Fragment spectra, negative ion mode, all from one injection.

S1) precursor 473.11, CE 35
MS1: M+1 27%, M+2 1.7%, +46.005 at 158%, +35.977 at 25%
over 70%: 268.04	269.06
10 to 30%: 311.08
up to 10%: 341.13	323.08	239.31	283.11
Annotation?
Ion formula probably C23H21O11-. The call may need more than this one scan. Retention 3206 s.

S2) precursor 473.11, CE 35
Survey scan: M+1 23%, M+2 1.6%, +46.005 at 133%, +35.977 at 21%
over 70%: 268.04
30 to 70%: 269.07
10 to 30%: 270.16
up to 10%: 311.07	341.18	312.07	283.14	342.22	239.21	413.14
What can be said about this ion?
Ion formula probably C23H21O11-. The call may need more than this one scan. Retention 3210 s.

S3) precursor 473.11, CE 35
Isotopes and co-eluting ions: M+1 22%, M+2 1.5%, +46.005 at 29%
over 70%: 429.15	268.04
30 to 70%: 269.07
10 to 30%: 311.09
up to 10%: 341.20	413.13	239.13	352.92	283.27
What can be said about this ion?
Ion formula probably C23H21O11-. The call may need more than this one scan. Retention 2959 s.

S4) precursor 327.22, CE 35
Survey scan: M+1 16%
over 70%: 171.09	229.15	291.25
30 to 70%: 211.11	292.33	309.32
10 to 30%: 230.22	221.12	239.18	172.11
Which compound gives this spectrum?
Ion formula probably C18H31O5-. The call may need more than this one scan. Retention 3540 s.

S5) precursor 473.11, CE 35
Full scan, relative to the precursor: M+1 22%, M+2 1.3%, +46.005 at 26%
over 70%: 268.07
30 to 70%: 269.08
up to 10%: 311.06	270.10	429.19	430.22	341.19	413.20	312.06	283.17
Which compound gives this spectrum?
Ion formula probably C23H21O11-. The call may need more than this one scan. Retention 2968 s.

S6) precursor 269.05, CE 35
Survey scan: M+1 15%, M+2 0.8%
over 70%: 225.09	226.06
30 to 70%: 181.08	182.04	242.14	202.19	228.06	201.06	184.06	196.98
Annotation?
Ion formula probably C15H9O5-. The call may need more than this one scan. Retention 3766 s.

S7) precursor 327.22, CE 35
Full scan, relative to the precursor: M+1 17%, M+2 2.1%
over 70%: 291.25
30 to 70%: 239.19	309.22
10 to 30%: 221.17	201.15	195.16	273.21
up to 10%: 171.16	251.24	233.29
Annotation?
Ion formula probably C18H31O5-. The call may need more than this one scan. Retention 3761 s.

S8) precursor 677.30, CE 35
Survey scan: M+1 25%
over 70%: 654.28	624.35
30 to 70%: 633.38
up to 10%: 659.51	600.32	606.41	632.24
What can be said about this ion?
Reads as multiply charged ion. This ion alone may not settle the call. Retention 2815 s.

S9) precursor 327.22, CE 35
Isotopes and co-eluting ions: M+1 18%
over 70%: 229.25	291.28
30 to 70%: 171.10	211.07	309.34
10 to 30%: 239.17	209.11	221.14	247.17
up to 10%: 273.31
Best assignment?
Ion formula probably C18H31O5-. The call may need more than this one scan. Retention 3523 s.

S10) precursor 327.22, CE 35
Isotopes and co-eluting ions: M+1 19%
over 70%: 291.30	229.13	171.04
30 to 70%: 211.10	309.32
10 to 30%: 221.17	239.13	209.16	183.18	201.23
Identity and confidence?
Ion formula probably C18H31O5-. The call may need more than this one scan. Retention 3562 s.

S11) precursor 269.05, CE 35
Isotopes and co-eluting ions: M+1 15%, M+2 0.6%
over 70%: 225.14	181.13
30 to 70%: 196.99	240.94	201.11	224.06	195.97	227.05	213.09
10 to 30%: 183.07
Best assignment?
Ion formula probably C15H9O5-. The call may need more than this one scan. Retention 2979 s.

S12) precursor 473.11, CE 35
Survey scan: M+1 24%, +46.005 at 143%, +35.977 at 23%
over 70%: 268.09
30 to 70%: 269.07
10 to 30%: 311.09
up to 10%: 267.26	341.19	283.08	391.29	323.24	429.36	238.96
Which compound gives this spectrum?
Ion formula probably C23H21O11-. The call may need more than this one scan. Retention 3228 s.

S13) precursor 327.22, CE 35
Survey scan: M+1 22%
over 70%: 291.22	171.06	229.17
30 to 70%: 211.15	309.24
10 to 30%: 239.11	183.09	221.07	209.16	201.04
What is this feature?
Ion formula probably C18H31O5-. The call may need more than this one scan. Retention 3561 s.

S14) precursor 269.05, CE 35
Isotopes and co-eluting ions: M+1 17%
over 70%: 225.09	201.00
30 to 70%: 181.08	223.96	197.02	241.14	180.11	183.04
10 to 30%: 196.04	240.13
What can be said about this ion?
Ion formula probably C15H9O5-. The call may need more than this one scan. Retention 2766 s.

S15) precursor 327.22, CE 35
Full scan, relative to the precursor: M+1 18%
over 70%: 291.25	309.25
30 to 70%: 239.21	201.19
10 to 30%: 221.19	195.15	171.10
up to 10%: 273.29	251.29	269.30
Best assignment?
Ion formula probably C18H31O5-. The call may need more than this one scan. Retention 3766 s.

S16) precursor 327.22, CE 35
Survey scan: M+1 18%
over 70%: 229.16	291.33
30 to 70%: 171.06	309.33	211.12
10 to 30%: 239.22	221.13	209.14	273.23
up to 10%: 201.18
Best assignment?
Ion formula probably C18H31O5-. The call may need more than this one scan. Retention 3524 s.

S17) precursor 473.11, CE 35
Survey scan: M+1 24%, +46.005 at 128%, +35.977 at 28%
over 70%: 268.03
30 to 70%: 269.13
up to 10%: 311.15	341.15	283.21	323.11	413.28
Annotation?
Ion formula probably C23H21O11-. The call may need more than this one scan. Retention 3202 s.

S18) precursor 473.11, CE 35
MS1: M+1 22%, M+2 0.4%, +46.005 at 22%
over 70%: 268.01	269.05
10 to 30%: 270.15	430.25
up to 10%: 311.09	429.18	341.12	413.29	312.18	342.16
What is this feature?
Ion formula probably C23H21O11-. The call may need more than this one scan. Retention 2966 s.

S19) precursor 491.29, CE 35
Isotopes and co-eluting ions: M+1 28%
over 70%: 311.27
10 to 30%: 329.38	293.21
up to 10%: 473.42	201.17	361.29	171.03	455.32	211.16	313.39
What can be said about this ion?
Ion formula probably C24H43O10-. The call may need more than this one scan. Retention 3333 s.

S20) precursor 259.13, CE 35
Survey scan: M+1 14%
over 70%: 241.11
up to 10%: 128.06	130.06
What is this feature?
Ion formula probably C11H19N2O5-. The call may need more than this one scan. Retention 1809 s.

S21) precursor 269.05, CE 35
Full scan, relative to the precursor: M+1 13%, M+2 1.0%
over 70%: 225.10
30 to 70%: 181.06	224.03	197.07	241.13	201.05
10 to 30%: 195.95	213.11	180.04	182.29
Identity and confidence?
Ion formula probably C15H9O5-. The call may need more than this one scan. Retention 3764 s.

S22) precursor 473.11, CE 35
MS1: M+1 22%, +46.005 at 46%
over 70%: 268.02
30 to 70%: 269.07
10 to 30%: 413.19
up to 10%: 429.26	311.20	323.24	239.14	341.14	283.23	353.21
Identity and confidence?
Ion formula probably C23H21O11-. The call may need more than this one scan. Retention 2981 s.

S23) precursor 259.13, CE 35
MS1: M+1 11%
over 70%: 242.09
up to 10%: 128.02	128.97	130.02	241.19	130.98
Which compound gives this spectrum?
Ion formula probably C11H19N2O5-. The call may need more than this one scan. Retention 1802 s.

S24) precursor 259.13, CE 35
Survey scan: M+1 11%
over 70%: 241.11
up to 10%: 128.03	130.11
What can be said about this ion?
Ion formula probably C11H19N2O5-. The call may need more than this one scan. Retention 1806 s.

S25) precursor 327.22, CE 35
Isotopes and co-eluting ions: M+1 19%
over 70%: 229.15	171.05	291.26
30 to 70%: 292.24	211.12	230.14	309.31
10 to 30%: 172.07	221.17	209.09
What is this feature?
Ion formula probably C18H31O5-. The call may need more than this one scan. Retention 3533 s.

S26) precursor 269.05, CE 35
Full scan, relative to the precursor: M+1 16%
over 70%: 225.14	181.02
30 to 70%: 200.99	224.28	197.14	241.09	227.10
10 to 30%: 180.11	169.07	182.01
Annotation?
Ion formula probably C15H9O5-. The call may need more than this one scan. Retention 2952 s.

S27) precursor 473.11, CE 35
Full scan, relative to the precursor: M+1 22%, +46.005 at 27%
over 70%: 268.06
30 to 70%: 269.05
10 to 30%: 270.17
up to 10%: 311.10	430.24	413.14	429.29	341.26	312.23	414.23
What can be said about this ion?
Tentatively Vitexin 2''-acetate, CC(=O)OC1C(c2c(O)cc(O)c3c(=O)cc(-c4ccc(O)cc4)oc23)OC(CO)C(O)C1O or a related isomer (C23H22O11, [M-H]-). The call may need more than this one scan. Retention 2970 s.

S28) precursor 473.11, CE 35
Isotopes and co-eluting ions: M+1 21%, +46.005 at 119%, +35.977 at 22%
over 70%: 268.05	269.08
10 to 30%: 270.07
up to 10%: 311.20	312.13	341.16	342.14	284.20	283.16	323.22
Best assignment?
Ion formula probably C23H21O11-. The call may need more than this one scan. Retention 3208 s.

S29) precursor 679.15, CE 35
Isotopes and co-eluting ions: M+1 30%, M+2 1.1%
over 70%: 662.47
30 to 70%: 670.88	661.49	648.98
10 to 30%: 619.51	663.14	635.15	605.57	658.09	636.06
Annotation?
Ion formula probably C30H31O18-. The call may need more than this one scan. Retention 2803 s.

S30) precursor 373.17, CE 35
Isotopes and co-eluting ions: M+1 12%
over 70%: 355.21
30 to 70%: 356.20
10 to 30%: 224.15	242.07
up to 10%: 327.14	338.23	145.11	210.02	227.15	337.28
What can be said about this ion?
Ion formula probably C15H25N4O7-. The call may need more than this one scan. Retention 1804 s.

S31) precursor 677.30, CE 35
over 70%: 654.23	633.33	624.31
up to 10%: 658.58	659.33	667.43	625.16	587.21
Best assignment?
Reads as multiply charged ion. This ion alone may not settle the call. The spectrum may be mixed. Retention 2812 s.

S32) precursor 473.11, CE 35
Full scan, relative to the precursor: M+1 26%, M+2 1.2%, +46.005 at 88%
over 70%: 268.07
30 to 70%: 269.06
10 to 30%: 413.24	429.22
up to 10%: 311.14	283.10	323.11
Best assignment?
Ion formula probably C23H21O11-. The call may need more than this one scan. Retention 2985 s.

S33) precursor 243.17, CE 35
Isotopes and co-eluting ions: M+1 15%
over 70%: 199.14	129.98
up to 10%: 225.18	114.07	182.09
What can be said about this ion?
Ion formula probably C12H23N2O3-. The call may need more than this one scan. Retention 2215 s.

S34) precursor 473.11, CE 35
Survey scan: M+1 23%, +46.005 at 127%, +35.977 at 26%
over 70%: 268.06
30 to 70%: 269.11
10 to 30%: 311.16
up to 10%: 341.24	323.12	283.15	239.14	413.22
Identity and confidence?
Ion formula probably C23H21O11-. The call may need more than this one scan. Retention 3203 s.

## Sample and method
Listed for the study as a whole: food metagenome, blank sample
Instrument: LTQ-FT (Thermo Fisher Scientific)
Run details: food: Pork hum; organism: food metagenome
Dataset: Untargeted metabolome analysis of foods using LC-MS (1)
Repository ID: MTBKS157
